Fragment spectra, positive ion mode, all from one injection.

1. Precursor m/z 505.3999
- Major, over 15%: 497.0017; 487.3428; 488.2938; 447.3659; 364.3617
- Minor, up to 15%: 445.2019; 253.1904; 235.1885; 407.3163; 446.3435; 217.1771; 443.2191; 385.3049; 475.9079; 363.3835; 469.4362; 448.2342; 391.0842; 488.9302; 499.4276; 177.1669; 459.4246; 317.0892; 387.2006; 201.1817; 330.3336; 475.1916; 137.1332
Ion formula probably C30H53N2O4+. A better scan would help confirm this. tR 22.0 min.

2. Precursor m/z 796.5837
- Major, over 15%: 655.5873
Composition C45H83NO8P+; not identified further. A better scan would help confirm this. tR 22.0 min.

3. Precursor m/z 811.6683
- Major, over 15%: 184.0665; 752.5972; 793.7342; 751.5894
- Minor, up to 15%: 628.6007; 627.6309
Ion formula probably C47H92N2O6P+. A better scan would help confirm this. tR 22.0 min.

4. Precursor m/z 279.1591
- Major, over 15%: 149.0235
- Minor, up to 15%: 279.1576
Likely formula C16H22O4 ([M+H]+, ion C16H23O4+). tR 22.0 min.
Chance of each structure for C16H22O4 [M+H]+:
  Dibutyl phthalate, CCCCOC(=O)c1ccccc1C(=O)OCCCC (0.30)
  Octyl hydrogen phthalate, CCCCCCCCOC(=O)c1ccccc1C(=O)O (0.06)
  Diisobutyl phthalate, CC(C)COC(=O)c1ccccc1C(=O)OCC(C)C (0.06)
  none of these (0.58)
Peaks:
  149.0235 = C8H5O3+
  279.1576 = C16H23O4+ (precursor)

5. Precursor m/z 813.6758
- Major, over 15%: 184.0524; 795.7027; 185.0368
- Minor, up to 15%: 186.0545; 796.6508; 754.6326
A weak lead: SM 42:3;O2, C47H91N2O6P, [M+H]+. The selected precursor is its M+2 isotope peak. tR 22.1 min.

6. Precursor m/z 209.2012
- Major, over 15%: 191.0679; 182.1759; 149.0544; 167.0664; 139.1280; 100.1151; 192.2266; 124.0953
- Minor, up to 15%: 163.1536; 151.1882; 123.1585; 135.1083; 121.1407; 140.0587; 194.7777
Composition C13H25N2+; not identified further. A better scan would help confirm this. tR 22.1 min.

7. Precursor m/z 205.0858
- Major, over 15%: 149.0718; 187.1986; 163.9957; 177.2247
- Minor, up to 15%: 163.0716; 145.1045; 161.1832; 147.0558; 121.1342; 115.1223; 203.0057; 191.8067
Ion formula probably C12H13O3+. A better scan would help confirm this. Some main peaks are unassigned, so the spectrum may be mixed. tR 22.2 min.

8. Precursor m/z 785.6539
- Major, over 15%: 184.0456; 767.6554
Ion formula probably C45H90N2O6P+. Some main peaks are unassigned, so the spectrum may be mixed. tR 22.2 min.

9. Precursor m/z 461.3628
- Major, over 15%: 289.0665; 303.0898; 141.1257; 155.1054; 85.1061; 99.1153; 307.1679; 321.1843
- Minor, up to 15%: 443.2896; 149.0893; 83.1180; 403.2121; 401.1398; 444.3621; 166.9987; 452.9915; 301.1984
Ion formula probably C29H49O4+. A better scan would help confirm this. Some main peaks are unassigned, so the spectrum may be mixed. tR 22.3 min.

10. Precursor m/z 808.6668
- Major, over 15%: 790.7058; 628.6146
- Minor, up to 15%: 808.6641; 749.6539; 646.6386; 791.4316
Composition C48H90NO8+; not identified further. A better scan would help confirm this. Some main peaks are unassigned, so the spectrum may be mixed. tR 22.4 min.

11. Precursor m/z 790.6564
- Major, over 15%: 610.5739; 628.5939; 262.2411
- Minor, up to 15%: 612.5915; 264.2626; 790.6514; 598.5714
Composition C48H88NO7+; not identified further. A better scan would help confirm this. tR 22.4 min.

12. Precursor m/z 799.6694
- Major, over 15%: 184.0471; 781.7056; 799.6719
Ion formula probably C46H92N2O6P+. A better scan would help confirm this. tR 22.5 min.

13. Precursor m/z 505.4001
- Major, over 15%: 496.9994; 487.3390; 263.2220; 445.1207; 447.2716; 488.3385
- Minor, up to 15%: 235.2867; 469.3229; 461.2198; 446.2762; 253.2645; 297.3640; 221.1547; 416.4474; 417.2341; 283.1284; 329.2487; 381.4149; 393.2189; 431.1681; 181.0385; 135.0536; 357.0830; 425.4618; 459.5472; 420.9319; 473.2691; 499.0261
Ion formula probably C30H53N2O4+. A better scan would help confirm this. tR 22.6 min.

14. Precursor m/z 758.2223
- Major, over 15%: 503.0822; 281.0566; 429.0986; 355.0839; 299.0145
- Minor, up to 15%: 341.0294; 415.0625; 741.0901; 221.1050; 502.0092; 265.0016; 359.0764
Reads as siloxane background ion. A better scan would help confirm this. tR 22.6 min.

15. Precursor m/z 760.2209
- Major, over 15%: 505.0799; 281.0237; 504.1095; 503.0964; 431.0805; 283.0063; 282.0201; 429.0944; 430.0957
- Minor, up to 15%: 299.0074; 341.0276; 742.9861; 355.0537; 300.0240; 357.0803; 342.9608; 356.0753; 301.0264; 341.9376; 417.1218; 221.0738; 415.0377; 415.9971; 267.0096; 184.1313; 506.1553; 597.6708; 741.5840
Reads as siloxane background ion. A better scan would help confirm this. tR 22.6 min.

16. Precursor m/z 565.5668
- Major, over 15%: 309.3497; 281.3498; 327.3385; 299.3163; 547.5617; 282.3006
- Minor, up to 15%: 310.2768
Composition C36H73N2O2+; not identified further. A better scan would help confirm this. tR 22.7 min.

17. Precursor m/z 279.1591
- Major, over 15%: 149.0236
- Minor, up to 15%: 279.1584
Likely formula C16H22O4 ([M+H]+, ion C16H23O4+). tR 22.7 min.
Chance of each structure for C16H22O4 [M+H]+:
  Diisobutyl phthalate, CC(C)COC(=O)c1ccccc1C(=O)OCC(C)C (0.30)
  Dibutyl phthalate, CCCCOC(=O)c1ccccc1C(=O)OCCCC (0.07)
  Octyl hydrogen phthalate, CCCCCCCCOC(=O)c1ccccc1C(=O)O (0.06)
  none of these (0.57)
Peaks:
  149.0236 = C8H5O3+
  279.1584 = C16H23O4+ (precursor)

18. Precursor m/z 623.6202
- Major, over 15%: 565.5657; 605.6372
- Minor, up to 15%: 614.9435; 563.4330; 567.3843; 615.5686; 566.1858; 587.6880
Reads as inorganic or metal-containing ion. A better scan would help confirm this. tR 22.8 min.

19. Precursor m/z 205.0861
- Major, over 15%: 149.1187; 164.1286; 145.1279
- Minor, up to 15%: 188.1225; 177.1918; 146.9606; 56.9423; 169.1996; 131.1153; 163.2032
Composition C12H13O3+; not identified further. A better scan would help confirm this. Some main peaks are unassigned, so the spectrum may be mixed. tR 22.8 min.

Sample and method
Organism: Homo sapiens
Instrument: LTQ Velos ETD
Run details: method: lipidomics LC-MS/MS positive mode; material: cerebrospinal fluid; clinical group: reference population (no known metabolic disease)
Data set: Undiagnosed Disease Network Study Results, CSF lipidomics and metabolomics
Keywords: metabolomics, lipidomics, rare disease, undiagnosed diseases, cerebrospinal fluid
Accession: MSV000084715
